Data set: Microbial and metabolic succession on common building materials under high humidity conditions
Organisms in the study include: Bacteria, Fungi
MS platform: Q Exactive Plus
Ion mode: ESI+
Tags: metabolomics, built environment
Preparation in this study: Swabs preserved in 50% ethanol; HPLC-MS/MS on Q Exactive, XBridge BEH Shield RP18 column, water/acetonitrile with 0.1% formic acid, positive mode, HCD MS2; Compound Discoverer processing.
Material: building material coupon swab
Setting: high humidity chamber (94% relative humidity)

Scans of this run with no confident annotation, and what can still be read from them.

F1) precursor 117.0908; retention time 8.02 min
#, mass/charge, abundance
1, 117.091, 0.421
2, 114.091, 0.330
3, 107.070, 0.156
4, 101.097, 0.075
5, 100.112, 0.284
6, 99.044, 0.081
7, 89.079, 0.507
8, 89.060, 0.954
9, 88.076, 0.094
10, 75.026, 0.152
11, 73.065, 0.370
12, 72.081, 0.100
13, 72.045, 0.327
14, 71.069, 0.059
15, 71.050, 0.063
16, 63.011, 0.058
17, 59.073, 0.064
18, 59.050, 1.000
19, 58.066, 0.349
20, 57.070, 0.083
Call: Best ion formula, uncertain: C6H13O2+. (p = 0.76).
Fragment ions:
  57.070 C4H9+ loss of C2H4O2
  59.050 C3H7O+ loss of C3H6O
  71.050 C4H7O+ loss of C2H6O
  73.065 C4H9O+ loss of C2H4O
  89.060 C4H9O2+ loss of C2H4
  117.091 precursor

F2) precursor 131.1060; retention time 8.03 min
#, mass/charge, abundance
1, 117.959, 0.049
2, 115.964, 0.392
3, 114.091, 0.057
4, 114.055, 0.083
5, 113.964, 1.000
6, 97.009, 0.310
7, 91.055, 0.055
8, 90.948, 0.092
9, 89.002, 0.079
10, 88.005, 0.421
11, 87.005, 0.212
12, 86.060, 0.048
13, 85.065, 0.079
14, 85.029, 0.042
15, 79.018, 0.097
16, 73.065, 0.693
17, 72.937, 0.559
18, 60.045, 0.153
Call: C7H15O2+; most likely C7H14O2 as [M+H]+. No structure assigned. Some main peaks are unassigned, so the spectrum may be mixed.

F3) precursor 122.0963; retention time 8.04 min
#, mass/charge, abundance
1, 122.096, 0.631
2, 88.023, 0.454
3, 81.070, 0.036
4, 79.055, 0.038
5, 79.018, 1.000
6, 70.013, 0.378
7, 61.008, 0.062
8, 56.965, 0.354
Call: The ion is C8H12N+. This scan alone may not settle the call. Some main peaks are unassigned, so the spectrum may be mixed.

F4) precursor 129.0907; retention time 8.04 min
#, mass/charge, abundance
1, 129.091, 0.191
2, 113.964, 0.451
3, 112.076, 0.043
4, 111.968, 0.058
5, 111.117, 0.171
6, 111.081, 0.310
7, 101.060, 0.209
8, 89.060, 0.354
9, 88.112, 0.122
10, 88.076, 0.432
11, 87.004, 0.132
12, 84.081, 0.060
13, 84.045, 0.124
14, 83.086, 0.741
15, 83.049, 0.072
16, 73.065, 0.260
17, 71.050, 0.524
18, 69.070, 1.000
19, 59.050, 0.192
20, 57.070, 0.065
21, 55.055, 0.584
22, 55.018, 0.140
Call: C7H13O2+; most likely C7H12O2 as [M+H]+. No structure assigned. (p = 0.90).
Fragment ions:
  55.018 C3H3O+ loss of C4H10O
  55.055 C4H7+ loss of C3H6O2
  57.070 C4H9+ loss of C3H4O2
  59.050 C3H7O+ loss of C4H6O
  69.070 C5H9+ loss of C2H4O2
  71.050 C4H7O+ loss of C3H6O
  73.065 C4H9O+ loss of C3H4O
  83.049 C5H7O+ loss of C2H6O
  83.086 C6H11+ loss of CH2O2
  101.060 C5H9O2+ loss of C2H4
  111.081 C7H11O+ loss of H2O
  129.091 precursor

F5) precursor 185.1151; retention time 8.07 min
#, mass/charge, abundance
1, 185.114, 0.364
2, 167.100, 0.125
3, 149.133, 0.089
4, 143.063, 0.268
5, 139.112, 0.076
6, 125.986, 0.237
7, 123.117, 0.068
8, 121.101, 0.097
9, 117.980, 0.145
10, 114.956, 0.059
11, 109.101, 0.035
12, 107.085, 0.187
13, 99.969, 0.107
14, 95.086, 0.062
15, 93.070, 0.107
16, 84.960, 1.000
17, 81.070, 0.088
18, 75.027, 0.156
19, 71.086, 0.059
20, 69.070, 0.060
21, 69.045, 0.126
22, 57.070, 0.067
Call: By mass alone: 71.086 C5H11+, 57.070 C4H9+. No formula scored well. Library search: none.

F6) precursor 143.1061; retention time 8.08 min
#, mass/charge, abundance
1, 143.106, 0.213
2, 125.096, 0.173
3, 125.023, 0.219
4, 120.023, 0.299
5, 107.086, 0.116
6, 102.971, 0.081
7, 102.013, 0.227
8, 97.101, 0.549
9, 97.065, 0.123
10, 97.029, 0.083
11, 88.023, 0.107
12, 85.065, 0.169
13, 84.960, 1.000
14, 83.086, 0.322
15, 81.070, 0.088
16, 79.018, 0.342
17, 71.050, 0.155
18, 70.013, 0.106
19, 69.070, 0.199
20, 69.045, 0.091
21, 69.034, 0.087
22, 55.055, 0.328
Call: C8H15O2+; most likely C8H14O2 as [M+H]+. No structure assigned.

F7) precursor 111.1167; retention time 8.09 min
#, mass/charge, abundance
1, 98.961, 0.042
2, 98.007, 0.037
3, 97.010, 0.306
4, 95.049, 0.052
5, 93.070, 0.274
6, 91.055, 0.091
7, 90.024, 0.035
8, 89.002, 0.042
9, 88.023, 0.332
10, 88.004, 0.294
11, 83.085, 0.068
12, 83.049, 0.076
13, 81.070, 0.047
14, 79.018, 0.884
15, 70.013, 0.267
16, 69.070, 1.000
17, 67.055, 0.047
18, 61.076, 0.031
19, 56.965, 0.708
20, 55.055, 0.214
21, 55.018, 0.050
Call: The ion is C8H15+. This scan alone may not settle the call. Some main peaks are unassigned, so the spectrum may be mixed.

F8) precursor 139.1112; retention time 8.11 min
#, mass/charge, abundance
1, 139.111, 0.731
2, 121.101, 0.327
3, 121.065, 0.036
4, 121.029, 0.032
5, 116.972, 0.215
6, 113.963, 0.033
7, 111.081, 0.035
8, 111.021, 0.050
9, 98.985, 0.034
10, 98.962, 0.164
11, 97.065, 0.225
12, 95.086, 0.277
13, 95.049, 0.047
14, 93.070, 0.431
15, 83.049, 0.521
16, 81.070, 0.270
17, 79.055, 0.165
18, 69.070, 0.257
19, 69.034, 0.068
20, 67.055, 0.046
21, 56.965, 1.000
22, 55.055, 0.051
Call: The ion is C9H15O+. (p = 0.92).
Fragment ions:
  55.055 C4H7+ loss of C5H8O
  67.055 C5H7+ loss of C4H8O
  69.034 C4H5O+ loss of C5H10
  69.070 C5H9+ loss of C4H6O
  79.055 C6H7+ loss of C3H8O
  81.070 C6H9+ loss of C3H6O
  83.049 C5H7O+ loss of C4H8
  93.070 C7H9+ loss of C2H6O
  95.049 C6H7O+ loss of C3H8
  95.086 C7H11+ loss of C2H4O
  97.065 C6H9O+ loss of C3H6
  121.101 C9H13+ loss of H2O
  139.111 precursor

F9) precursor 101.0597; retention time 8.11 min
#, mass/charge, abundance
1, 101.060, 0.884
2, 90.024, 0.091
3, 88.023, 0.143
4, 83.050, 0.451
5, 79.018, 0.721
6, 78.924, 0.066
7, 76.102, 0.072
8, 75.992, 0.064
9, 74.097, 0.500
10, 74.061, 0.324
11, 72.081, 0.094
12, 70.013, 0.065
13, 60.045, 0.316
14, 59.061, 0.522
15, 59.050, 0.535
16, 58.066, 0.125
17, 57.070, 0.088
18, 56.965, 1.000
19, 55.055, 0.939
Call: C5H9O2+; most likely C5H8O2 as [M+H]+. No structure assigned.

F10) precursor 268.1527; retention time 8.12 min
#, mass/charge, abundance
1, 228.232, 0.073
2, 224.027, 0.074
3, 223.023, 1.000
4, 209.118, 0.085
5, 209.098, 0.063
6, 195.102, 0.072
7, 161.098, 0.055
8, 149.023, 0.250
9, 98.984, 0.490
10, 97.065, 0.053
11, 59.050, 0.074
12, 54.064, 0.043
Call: By mass alone: 97.065 C6H9O+, 59.050 C3H7O+. No formula scored well. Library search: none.

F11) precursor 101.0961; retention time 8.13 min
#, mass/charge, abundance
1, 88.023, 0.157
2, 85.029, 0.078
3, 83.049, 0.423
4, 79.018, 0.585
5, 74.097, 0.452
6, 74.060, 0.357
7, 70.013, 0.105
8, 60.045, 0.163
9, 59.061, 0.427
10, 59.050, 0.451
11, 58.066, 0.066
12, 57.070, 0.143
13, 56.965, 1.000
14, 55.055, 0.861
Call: Best ion formula, uncertain: C6H13O+. This scan alone may not settle the call. Some main peaks are unassigned, so the spectrum may be mixed.

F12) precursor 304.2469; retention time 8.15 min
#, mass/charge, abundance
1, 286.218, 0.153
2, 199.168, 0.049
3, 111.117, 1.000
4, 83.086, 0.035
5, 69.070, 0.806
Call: [M+NH4]+ of C16H30O4, probably 2,2,4-Trimethyl-1,3-pentadienol diisobutyrate, CC(C)C(=O)OCC(C)(C)C(OC(=O)C(C)C)C(C)C. Likely class: Carboxylic acids and derivatives. (p = 0.88).
Fragment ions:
  69.070 C5H9+
  111.117 C8H15+
  199.168 C12H23O2+
Candidates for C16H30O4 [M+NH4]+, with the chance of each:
  2,2,4-Trimethyl-1,3-pentadienol diisobutyrate, CC(C)C(=O)OCC(C)(C)C(OC(=O)C(C)C)C(C)C: 88%
  other: 12%

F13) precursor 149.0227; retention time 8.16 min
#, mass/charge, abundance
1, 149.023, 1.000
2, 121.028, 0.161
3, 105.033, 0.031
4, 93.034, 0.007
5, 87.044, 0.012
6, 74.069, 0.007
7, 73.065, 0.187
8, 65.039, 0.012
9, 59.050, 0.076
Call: The ion is C8H5O3+. This scan alone may not settle the call.

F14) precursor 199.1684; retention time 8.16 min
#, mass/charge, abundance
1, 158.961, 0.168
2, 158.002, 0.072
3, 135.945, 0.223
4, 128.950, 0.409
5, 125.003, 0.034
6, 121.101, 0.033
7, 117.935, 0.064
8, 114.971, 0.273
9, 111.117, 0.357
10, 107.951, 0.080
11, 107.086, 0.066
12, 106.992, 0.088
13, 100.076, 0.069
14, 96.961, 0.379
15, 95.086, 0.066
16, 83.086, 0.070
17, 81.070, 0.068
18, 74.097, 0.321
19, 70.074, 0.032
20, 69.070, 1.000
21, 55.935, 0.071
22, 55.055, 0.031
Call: C12H23O2+; most likely C12H22O2 as [M+H]+. No structure assigned. Some main peaks are unassigned, so the spectrum may be mixed.

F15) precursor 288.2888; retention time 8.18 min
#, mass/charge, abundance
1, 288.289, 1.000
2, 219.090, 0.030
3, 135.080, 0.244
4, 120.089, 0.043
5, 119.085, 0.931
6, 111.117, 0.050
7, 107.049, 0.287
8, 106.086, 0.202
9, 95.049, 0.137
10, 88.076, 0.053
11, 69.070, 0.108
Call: The ion is C17H38NO2+.

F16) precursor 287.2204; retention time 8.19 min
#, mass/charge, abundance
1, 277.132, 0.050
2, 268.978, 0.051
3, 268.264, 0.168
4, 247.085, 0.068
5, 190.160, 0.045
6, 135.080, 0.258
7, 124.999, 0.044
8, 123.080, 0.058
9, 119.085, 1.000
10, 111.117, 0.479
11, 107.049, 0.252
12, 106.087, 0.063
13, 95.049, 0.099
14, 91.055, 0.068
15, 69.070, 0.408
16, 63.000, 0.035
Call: [M+H]+ of C16H30O4, probably 2,2,4-Trimethyl-1,3-pentadienol diisobutyrate, CC(C)C(=O)OCC(C)(C)C(OC(=O)C(C)C)C(C)C. (p = 0.80).
Fragment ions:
  69.070 C5H9+
  91.055 C7H7+
  95.049 C6H7O+
  107.049 C7H7O+
  111.117 C8H15+
  119.085 C9H11+
  123.080 C8H11O+
  135.080 C9H11O+
Candidates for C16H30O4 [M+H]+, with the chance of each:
  2,2,4-Trimethyl-1,3-pentadienol diisobutyrate, CC(C)C(=O)OCC(C)(C)C(OC(=O)C(C)C)C(C)C: 80%
  other: 20%

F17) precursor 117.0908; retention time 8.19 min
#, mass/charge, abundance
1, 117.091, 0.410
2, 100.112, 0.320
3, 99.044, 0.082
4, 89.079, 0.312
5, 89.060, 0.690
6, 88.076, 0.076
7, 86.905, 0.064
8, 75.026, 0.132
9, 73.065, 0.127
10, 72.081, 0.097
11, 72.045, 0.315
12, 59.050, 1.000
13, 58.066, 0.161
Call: Best ion formula, uncertain: C6H13O2+. (p = 0.76).
Fragment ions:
  59.050 C3H7O+ loss of C3H6O
  73.065 C4H9O+ loss of C2H4O
  89.060 C4H9O2+ loss of C2H4
  117.091 precursor

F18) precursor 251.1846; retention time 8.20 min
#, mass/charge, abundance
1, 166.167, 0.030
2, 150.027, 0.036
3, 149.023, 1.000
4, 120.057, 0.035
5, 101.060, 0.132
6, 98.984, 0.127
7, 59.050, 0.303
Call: Best ion formula, uncertain: C12H27O5+. The call may need more than this one scan. Some main peaks are unassigned, so the spectrum may be mixed.

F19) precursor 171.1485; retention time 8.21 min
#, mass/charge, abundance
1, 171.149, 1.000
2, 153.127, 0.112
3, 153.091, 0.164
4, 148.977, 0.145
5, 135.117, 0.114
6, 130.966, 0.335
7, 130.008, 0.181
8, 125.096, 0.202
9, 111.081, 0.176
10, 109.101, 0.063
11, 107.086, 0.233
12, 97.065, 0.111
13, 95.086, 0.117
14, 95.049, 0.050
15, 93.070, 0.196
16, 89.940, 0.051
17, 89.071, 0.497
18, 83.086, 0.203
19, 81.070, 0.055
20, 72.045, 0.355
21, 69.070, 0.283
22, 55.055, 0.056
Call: Tentatively 3-Cyclohexyl-1,1-dimethylurea, CN(C)C(=O)NC1CCCCC1 or a related isomer (C9H18N2O, [M+H]+). (p = 0.53).
Fragment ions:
  55.055 C4H7+
  69.070 C5H9+
  72.045 C3H6NO+ loss of C6H13N
  81.070 C6H9+ loss of C3H10N2O
  83.086 C6H11+ loss of C3H8N2O
  89.071 C3H9N2O+ loss of C6H10
  93.070 C7H9+ loss of C2H10N2O
  95.086 C7H11+ loss of C2H8N2O
  97.065 C6H9O+ loss of C3H10N2
  107.086 C8H11+ loss of CH8N2O
  109.101 C8H13+ loss of CH6N2O
  111.081 C7H11O+ loss of C2H8N2
  125.096 C8H13O+ loss of CH6N2
  171.149 precursor
Candidates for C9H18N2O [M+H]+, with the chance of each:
  3-Cyclohexyl-1,1-dimethylurea, CN(C)C(=O)NC1CCCCC1: 40%
  other: 60%

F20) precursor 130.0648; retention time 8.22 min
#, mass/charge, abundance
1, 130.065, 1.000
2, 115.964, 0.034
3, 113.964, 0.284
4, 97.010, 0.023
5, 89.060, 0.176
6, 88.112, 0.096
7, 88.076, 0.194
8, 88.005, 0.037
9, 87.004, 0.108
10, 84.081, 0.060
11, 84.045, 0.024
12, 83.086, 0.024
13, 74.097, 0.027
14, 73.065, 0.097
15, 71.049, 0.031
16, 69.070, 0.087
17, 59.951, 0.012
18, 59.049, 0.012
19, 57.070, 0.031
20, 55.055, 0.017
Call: Best ion formula, uncertain: C9H8N+. The call may need more than this one scan.

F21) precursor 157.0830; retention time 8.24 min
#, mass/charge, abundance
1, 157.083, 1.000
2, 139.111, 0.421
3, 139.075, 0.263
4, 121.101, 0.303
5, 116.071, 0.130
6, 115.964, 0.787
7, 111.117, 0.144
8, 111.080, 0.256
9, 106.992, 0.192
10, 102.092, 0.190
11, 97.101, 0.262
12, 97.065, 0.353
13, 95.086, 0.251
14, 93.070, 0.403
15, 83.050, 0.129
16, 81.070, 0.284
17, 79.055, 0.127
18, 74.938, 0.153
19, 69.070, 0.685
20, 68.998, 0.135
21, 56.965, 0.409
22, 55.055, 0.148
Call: Best ion formula, uncertain: C6H14NaO3+. This scan alone may not settle the call. Some main peaks are unassigned, so the spectrum may be mixed.

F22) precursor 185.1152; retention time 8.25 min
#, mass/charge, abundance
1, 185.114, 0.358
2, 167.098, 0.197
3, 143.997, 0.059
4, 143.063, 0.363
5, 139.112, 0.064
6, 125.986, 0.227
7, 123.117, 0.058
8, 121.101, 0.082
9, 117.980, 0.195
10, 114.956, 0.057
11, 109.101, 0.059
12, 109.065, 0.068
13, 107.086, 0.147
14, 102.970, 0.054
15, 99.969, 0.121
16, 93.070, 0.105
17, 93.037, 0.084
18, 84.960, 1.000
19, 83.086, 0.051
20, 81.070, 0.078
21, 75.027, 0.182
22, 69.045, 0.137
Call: By mass alone: 121.101 C9H13+. No formula scored well. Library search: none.
